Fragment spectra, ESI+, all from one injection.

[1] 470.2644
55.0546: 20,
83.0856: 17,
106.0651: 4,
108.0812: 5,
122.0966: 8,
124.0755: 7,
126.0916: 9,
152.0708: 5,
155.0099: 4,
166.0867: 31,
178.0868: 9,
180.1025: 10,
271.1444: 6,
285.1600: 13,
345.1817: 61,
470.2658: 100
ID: Fragments with one fitting formula: 126.0916 C7H12NO+, 83.0856 C6H11+, 55.0546 C4H7+. It comes off at 361 s.

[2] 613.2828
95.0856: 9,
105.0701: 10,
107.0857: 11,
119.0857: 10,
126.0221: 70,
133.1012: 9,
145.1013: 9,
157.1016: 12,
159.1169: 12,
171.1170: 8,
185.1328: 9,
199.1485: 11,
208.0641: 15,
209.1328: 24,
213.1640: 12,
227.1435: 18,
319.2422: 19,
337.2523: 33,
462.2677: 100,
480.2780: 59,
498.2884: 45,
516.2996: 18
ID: Tentatively 3-Sulfocholyltaurine, CC(CCC(=O)NCCS(=O)(=O)O)C1CCC2C3C(O)CC4CC(OS(=O)(=O)O)CCC4(C)C3CC(O)C12C or a related isomer (C26H45NO10S2, [M+NH4]+). Class: Steroids and steroid derivatives. Estimated probability 0.52. It comes off at 360 s.
Ranked candidates for C26H45NO10S2 [M+NH4]+: 3-Sulfocholyltaurine, CC(CCC(=O)NCCS(=O)(=O)O)C1CCC2C3C(O)CC4CC(OS(=O)(=O)O)CCC4(C)C3CC(O)C12C 26%; CC(CCC(=O)NCCS(=O)(=O)O)C1CCC2C3C(OS(=O)(=O)O)CC4CC(O)CCC4(C)C3CC(O)C12C 16%; other 58%

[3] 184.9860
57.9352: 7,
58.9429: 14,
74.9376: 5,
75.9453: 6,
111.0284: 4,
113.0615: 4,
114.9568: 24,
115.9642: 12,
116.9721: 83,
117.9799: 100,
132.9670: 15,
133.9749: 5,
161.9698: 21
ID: Reads as inorganic or metal-containing ion. Estimated probability 0.80. It comes off at 359 s.

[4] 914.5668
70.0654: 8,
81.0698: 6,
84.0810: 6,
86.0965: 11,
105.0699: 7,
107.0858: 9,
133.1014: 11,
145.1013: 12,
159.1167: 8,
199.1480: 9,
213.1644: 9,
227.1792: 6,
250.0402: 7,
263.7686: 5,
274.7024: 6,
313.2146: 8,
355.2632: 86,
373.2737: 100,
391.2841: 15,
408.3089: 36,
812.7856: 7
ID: Fragments with one fitting formula: 145.1013 C11H13+, 133.1014 C10H13+, 86.0965 C5H12N+. It comes off at 344 s.

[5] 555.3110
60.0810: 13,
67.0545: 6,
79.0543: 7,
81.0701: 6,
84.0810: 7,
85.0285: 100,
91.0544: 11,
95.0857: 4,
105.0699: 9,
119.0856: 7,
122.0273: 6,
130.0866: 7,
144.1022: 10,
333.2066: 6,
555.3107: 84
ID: Fragments with one fitting formula: 91.0544 C7H7+, 85.0285 C4H5O2+, 60.0810 C3H10N+. Formula candidates: C28H47N2O7S+ 0.14. It comes off at 345 s.

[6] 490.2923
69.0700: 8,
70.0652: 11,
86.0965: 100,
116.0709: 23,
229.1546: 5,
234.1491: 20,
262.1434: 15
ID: Tentative composition C26H40N3O6+. Class: Carboxylic acids and derivatives. Estimated probability 0.86. It comes off at 345 s.

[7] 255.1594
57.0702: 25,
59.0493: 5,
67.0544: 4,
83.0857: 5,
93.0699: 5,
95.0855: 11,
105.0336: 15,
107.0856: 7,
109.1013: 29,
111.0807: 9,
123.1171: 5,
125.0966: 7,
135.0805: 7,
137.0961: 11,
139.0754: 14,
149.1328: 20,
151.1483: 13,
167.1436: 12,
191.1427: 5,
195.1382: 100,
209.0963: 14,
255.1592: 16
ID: Precursor loses C2H4O2 to 195.1382, C6H10O4 to 109.1013. Peaks explained: 195.1382 C12H19O2+, 149.1328 C11H17+, 139.0754 C8H11O2+, 109.1013 C8H13+, 105.0336 C7H5O+, 57.0702 C4H9+. Ion C14H23O4+, likely [M+H]+ of C14H22O4; structure open. Estimated probability 0.89. It comes off at 354 s.

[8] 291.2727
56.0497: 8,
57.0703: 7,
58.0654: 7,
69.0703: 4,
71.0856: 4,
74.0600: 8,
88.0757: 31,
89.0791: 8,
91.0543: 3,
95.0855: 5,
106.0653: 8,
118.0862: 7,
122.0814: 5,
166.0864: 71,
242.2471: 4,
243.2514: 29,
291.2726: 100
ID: The ion is C16H36NO3+. The selected precursor is its M+1 isotope peak. It comes off at 351 s.

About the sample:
Organism: Mus musculus
Instrument: Q Exactive
Study design: Fecal metabolomes of mice made hyperglycemic with streptozotocin or given a sham vehicle, then treated with antibiotic. The study asks how hyperglycemia affects gut metabolome resilience to antibiotic treatment.
Material: feces
Method: Q Exactive
Strain: C57BL/6J
Study: Hyperglycemic Gut Antibiotic Resilience
